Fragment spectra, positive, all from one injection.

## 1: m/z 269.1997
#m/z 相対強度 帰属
53.037 7 C4H5+
63.021 6 C5H3+
65.038 21 C5H5+
66.046 19
77.038 17 C6H5+ phenyl
79.044 4
80.049 100 C5H6N+
81.053 20
91.041 5
92.052 10
93.056 17
94.057 3
106.048 7
107.060 89 C6H7N2+
108.065 7
113.039 5 C9H5+
115.050 6
116.059 5
117.057 4
118.050 5
119.065 4
127.052 3
128.061 6
129.066 3
139.052 10
141.063 4
144.078 4
166.063 12
167.071 18
168.075 5
169.080 6
170.089 3
181.072 4
182.082 10
183.092 7 C12H11N2+
184.098 8
Result: [M+H]+ of C18H24N2, probably 6PPD, CC(C)CC(C)Nc1ccc(Nc2ccccc2)cc1. Class: Organonitrogen compounds. RT = 1.9 min.
Structure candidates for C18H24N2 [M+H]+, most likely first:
- 6PPD, CC(C)CC(C)Nc1ccc(Nc2ccccc2)cc1 (0.89)
- 4-N-hexan-2-yl-1-N-phenylbenzene-1,4-diamine, CCCCC(C)Nc1ccc(Nc2ccccc2)cc1 (0.04)
- none of these (0.07)

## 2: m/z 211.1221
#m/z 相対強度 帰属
50.018 14
51.022 57 C4H3+
52.017 20 C3H2N+
52.029 14
53.035 11
63.022 38 C5H3+
65.036 62
66.046 9
67.046 12
68.052 11
76.028 18
77.039 100 C6H5+
78.037 8
78.048 13
87.019 17
89.035 35
90.050 14
91.053 94 C7H7+
92.056 13
93.052 10
101.035 9
113.039 23 C9H5+
114.037 22
115.053 36 C9H7+
116.053 22
117.057 13
128.045 12
128.060 15
139.052 51
140.053 38
142.069 7
151.040 9
153.056 10
166.064 52 C12H8N+
167.072 73
168.076 18
Result: C14H15N2+; most likely C14H14N2 as [M+H]+. No structure assigned. RT = 1.9 min.
Structure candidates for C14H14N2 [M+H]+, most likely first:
- N,N-diphenylaziridin-1-amine, c1ccc(N(c2ccccc2)N2CC2)cc1 (0.07)
- 2-ethenyl-1,1-diphenylhydrazine, C=CNN(c1ccccc1)c1ccccc1 (0.05)
- none of these (0.88)

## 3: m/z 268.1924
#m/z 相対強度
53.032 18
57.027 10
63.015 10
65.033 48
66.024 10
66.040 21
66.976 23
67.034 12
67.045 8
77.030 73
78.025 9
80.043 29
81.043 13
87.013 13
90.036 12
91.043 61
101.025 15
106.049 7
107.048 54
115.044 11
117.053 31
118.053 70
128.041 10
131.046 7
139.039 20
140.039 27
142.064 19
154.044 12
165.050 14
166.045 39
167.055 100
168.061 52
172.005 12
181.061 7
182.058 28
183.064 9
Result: By mass alone: 106.049 C3H8NO3+. RT = 2.0 min

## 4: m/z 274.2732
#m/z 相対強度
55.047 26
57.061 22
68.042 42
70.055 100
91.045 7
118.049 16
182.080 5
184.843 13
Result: Composition C16H36NO2+; not identified further. A better scan would help confirm this. Some main peaks are unassigned, so the spectrum may be mixed. RT = 2.0 min

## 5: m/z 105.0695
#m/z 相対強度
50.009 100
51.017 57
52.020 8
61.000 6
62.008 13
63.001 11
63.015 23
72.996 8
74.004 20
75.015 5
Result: Composition C8H9+; not identified further. Some main peaks are unassigned, so the spectrum may be mixed. RT = 2.0 min

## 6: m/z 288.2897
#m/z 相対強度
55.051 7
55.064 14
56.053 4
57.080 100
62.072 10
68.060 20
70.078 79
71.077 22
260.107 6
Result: Best ion formula, uncertain: C17H38NO2+. A better scan would help confirm this. Some main peaks are unassigned, so the spectrum may be mixed. RT = 2.1 min

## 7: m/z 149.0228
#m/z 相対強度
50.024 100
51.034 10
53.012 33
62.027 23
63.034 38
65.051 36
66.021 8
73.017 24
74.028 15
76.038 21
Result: Best ion formula, uncertain: C8H5O3+. Some main peaks are unassigned, so the spectrum may be mixed. RT = 2.1 min

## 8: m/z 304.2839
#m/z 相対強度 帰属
54.034 9 C3H4N+
55.052 8
56.050 100 C3H6N+
57.056 6
57.069 44 C4H9+
58.063 17 C3H8N+
60.043 7 C2H6NO+
72.087 3
74.059 12 C3H8NO+
88.074 18
193.071 7
243.905 4
Result: C17H38NO3+; most likely C17H37NO3 as [M+H]+. No structure assigned. RT = 2.1 min.
Structure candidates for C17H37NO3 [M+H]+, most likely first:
- N,N-bis(2-hydroxyethyl)tridecan-1-amine oxide, CCCCCCCCCCCCC[N+]([O-])(CCO)CCO (0.12)
- CCCCCCCCCCCC[N+]([O-])(CCO)CCCO (in silico) (0.03)
- none of these (0.85)

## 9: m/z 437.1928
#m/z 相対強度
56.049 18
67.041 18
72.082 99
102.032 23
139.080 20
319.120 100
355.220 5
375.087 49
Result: Best ion formula, uncertain: C24H30NaO6+. A better scan would help confirm this. Some main peaks are unassigned, so the spectrum may be mixed. RT = 2.2 min

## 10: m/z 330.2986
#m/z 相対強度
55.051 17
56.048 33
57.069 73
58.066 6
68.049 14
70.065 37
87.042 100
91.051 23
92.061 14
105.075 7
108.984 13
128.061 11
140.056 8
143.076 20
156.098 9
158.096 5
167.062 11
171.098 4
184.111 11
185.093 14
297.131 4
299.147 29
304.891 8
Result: Best ion formula, uncertain: C19H40NO3+. Some main peaks are unassigned, so the spectrum may be mixed. RT = 2.3 min

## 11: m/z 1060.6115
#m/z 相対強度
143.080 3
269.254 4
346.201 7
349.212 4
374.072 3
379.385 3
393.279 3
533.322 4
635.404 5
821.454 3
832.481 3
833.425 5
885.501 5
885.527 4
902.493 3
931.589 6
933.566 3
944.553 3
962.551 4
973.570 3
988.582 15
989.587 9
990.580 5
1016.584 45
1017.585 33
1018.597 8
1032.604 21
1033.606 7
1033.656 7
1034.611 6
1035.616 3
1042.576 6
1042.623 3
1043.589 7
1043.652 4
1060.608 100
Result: Neutral losses: NH3 to 1043.589, C2H2O to 1018.597. RT = 2.3 min

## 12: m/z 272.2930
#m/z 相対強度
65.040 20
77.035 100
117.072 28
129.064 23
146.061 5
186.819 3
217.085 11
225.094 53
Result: Best ion formula, uncertain: C17H38NO+. A better scan would help confirm this. Some main peaks are unassigned, so the spectrum may be mixed. RT = 2.4 min

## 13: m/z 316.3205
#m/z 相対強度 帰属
53.034 6
55.042 8
55.054 21 C4H7+
56.057 5
57.070 100 C4H9+
58.068 15
60.043 4
68.049 11 C4H6N+
69.070 7 C5H9+
70.064 56 C4H8N+
71.069 13
74.059 11 C3H8NO+
88.076 8 C4H10NO+
266.892 3
Result: Tentatively 2-[2-hydroxyethyl(pentadecyl)amino]ethanol, CCCCCCCCCCCCCCCN(CCO)CCO or a related isomer (C19H41NO2, [M+H]+). Class: Organonitrogen compounds. RT = 2.4 min.
Structure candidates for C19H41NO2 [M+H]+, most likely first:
- 2-[2-hydroxyethyl(pentadecyl)amino]ethanol, CCCCCCCCCCCCCCCN(CCO)CCO (0.55)
- none of these (0.45)

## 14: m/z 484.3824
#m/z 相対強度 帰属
55.053 11 C4H7+
57.070 100 C4H9+
58.070 3
69.070 4
71.084 14 C5H11+
83.085 2
85.101 8 C6H13+
89.060 23 C4H9O2+
90.062 5
94.065 4
97.102 6 C7H13+
105.067 4
173.006 6
190.939 4
194.057 7
199.874 3
266.803 3
281.179 3
Result: C24H54NO8+; most likely C24H50O8 as [M+NH4]+. No structure assigned. Class: Organooxygen compounds. RT = 2.4 min.
Structure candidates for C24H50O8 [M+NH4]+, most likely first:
- CCCCCCCCCCOCCOCCOCCOCCOCCOCCOCCO (0.50)
- CC(C)CCCCCCCOCCOCCOCCOCCOCCOCCOCCO (0.05)
- CCCCCCCCOCCOCCOCCOCCOCCOCCOCCOCC (0.04)
- none of these (0.41)

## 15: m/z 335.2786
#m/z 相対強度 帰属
51.023 11 C4H3+
55.052 9 C4H7+
57.070 100 C4H9+
59.048 3
65.037 3
144.078 5
166.872 12
177.156 8
183.066 10
207.089 3
Result: C18H39O5+; most likely C18H38O5 as [M+H]+. No structure assigned. Class: Organooxygen compounds. A better scan would help confirm this. RT = 2.4 min.
Structure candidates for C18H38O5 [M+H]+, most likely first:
- 2-[2-[2-(2-decoxyethoxy)ethoxy]ethoxy]ethanol, CCCCCCCCCCOCCOCCOCCOCCO (0.42)
- 2-[2-[2-[2-(3-methylnonoxy)ethoxy]ethoxy]ethoxy]ethanol, CCCCCCC(C)CCOCCOCCOCCOCCO (0.05)
- none of these (0.53)

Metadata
Sample origin: Antarctic bacteria
Acquired on: Agilent QTOF
Run details: medium: ISP4
Title: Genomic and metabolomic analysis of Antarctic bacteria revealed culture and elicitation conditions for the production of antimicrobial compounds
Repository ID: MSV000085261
